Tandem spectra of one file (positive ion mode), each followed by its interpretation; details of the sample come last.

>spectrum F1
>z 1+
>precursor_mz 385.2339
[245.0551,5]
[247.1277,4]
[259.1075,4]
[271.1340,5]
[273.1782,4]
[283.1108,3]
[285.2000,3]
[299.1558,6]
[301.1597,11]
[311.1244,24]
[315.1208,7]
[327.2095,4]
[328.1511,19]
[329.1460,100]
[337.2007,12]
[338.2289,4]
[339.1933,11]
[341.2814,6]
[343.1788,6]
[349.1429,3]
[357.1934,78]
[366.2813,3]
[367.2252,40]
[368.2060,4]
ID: Ion formula probably C24H33O4+. A better scan would help confirm this. Some main peaks are unassigned, so the spectrum may be mixed. RT = 1207 s

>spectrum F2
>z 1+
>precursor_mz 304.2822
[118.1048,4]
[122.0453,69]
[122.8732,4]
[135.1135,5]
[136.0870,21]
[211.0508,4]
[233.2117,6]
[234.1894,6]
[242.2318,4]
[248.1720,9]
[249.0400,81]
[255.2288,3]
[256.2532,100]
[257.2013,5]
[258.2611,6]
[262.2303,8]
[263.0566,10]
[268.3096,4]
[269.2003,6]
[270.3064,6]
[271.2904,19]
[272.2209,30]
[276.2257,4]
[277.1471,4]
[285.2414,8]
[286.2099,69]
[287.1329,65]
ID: Composition C17H38NO3+; not identified further. A better scan would help confirm this. Some main peaks are unassigned, so the spectrum may be mixed. RT = 1212 s

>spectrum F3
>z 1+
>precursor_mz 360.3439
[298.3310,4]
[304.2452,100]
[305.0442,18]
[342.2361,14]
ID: Ion formula probably C21H46NO3+. A better scan would help confirm this. Some main peaks are unassigned, so the spectrum may be mixed. RT = 1213 s

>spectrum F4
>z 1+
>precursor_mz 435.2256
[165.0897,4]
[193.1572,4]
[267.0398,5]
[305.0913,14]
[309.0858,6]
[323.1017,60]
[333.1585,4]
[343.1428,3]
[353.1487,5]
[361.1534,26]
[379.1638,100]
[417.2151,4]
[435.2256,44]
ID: Losses from the precursor: C4H8 to 379.1638. Tentative formulas, best first: C24H36O5P+, score 0.48. RT = 1214 s

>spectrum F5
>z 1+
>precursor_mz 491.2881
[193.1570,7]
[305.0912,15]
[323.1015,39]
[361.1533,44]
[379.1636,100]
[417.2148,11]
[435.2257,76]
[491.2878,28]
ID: Likely formula C28H43O5P ([M+H]+, ion C28H44O5P+). RT = 1222 s.
Assigned peaks: 193.1570 C13H21O+; 305.0912 C16H18O4P+; 323.1015 C16H20O5P+; 361.1533 C20H26O4P+; 379.1636 C20H28O5P+; 417.2148 C24H34O4P+; 435.2257 C24H36O5P+; 491.2878 C28H44O5P+ precursor

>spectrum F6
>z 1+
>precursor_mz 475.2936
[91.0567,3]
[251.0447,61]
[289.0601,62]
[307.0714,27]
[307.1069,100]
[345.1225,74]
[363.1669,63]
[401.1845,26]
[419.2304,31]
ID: Ion formula probably C28H44O4P+. The call may need more than this one scan. Some main peaks are unassigned, so the spectrum may be mixed. RT = 1224 s

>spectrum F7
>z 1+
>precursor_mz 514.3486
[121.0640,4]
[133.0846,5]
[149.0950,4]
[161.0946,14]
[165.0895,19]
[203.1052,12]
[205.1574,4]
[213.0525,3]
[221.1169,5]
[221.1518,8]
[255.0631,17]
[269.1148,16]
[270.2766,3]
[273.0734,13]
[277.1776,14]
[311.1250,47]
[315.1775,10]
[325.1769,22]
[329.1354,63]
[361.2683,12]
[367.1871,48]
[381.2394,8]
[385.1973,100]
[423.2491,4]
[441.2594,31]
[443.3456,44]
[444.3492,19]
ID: Likely formula C31H44O5 ([M+NH4]+, ion C31H48NO5+). RT = 1225 s.
Assigned peaks: 161.0946 C11H13O+; 165.0895 C10H13O2+; 203.1052 C13H15O2+; 221.1518 C14H21O2+; 255.0631 C15H11O4+; 269.1148 C17H17O3+; 273.0734 C15H13O5+; 277.1776 C17H25O3+; 325.1769 C21H25O3+; 329.1354 C19H21O5+; 381.2394 C25H33O3+; 385.1973 C23H29O5+; 441.2594 C27H37O5+

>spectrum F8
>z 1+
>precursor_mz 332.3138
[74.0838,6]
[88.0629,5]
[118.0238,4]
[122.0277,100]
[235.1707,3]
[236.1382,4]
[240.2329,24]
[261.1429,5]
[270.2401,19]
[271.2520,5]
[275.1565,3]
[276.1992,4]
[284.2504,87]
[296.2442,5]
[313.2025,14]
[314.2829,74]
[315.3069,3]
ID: Ion formula probably C19H42NO3+. A better scan would help confirm this. RT = 1229 s

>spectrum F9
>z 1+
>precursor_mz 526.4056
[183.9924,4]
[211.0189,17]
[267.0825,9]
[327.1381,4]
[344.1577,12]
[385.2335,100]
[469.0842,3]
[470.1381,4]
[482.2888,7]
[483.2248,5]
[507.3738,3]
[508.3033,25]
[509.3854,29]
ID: Ion formula probably C30H56NO6+. A better scan would help confirm this. Some main peaks are unassigned, so the spectrum may be mixed. RT = 1236 s

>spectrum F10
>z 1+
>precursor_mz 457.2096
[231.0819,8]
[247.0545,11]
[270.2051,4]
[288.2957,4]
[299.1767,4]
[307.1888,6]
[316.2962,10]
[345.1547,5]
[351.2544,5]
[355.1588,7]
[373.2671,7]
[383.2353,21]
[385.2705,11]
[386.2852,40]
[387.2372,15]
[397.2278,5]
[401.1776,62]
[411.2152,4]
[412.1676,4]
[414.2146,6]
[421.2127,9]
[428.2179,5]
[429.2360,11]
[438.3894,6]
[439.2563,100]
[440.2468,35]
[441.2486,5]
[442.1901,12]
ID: Composition C29H25N6+; not identified further. A better scan would help confirm this. RT = 1238 s

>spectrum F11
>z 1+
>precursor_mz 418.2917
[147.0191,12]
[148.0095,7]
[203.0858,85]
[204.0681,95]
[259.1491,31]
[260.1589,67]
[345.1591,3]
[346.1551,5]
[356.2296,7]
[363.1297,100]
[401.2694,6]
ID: Composition C25H40NO4+; not identified further. A better scan would help confirm this. Some main peaks are unassigned, so the spectrum may be mixed. RT = 1252 s

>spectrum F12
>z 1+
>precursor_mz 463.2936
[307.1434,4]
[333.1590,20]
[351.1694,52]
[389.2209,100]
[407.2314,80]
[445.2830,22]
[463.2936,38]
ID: Losses from the precursor: H2O to 445.2830, C4H8 to 407.2314. Tentative formulas, best first: C27H44O4P+, score 0.53; C32H40NaO+, score 0.08. Under C27H44O4P+: fragment formulas: 445.2830 C27H42O3P+, 407.2314 C23H36O4P+, 389.2209 C23H34O3P+, 351.1694 C19H28O4P+, 333.1590 C19H26O3P+, 307.1434 C17H24O3P+. RT = 1253 s

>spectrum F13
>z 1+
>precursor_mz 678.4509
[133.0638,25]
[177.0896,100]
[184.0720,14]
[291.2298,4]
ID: Ion formula probably C38H64NO9+. RT = 1256 s.
Assigned peaks: 133.0638 C9H9O+; 177.0896 C11H13O2+; 184.0720 C9H12O4+•

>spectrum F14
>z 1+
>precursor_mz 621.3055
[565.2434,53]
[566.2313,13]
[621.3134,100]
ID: Losses from the precursor: C4H8 to 565.2434. Tentative formulas, best first: C29H49O14+, score 0.14. RT = 1257 s

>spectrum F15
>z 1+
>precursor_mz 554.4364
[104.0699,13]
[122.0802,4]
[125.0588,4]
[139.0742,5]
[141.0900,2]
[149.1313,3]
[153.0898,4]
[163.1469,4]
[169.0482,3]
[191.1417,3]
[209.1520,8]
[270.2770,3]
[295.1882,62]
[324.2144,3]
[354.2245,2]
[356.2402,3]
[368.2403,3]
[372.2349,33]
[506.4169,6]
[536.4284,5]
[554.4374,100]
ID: Ion formula probably C32H60NO6+. A better scan would help confirm this. RT = 1260 s.
Assigned peaks: 104.0699 C4H10NO2+; 122.0802 C4H12NO3+; 125.0588 C7H9O2+; 139.0742 C8H11O2+; 149.1313 C11H17+; 153.0898 C9H13O2+; 163.1469 C12H19+; 169.0482 C8H9O4+; 191.1417 C13H19O+; 209.1520 C13H21O2+; 270.2770 C17H36NO+; 295.1882 C17H27O4+; 324.2144 C18H30NO4+; 356.2402 C19H34NO5+; 368.2403 C20H34NO5+; 372.2349 C19H34NO6+; 506.4169 C31H56NO4+; 536.4284 C32H58NO5+; 554.4374 C32H60NO6+ precursor

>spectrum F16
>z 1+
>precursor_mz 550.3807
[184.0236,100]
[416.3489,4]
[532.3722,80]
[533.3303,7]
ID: Ion formula probably C28H57NO7P+. A better scan would help confirm this. RT = 1264 s

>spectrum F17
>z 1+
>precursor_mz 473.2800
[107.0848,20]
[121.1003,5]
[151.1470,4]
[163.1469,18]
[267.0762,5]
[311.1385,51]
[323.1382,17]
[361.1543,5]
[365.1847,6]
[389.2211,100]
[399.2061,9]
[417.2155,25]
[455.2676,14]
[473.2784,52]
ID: By mass alone: 163.1469 C12H19+, 121.1003 C9H13+, 107.0848 C8H11+. RT = 1269 s

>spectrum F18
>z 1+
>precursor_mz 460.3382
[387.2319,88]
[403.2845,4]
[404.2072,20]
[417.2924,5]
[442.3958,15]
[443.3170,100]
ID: Ion formula probably C28H46NO4+. A better scan would help confirm this. Some main peaks are unassigned, so the spectrum may be mixed. RT = 1272 s

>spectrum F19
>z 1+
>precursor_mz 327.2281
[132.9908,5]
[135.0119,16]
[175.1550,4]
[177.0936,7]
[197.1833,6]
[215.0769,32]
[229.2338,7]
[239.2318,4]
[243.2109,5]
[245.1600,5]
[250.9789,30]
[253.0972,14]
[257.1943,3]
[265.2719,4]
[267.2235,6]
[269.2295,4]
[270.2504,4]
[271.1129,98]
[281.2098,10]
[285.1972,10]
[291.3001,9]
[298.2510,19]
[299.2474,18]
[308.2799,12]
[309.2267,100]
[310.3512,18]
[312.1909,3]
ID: Ion formula probably C22H31O2+. A better scan would help confirm this. Some main peaks are unassigned, so the spectrum may be mixed. RT = 1281 s

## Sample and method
Source: Homo sapiens
Instrument: LTQ Orbitrap Velos
Preparation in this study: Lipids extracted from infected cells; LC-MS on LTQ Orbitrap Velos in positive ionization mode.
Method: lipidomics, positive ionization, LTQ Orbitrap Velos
Strain: 2B4
Time: 24 h post-infection
Dose: MOI 5
Treatment: icSARS-CoV infection
Material: cells
Title: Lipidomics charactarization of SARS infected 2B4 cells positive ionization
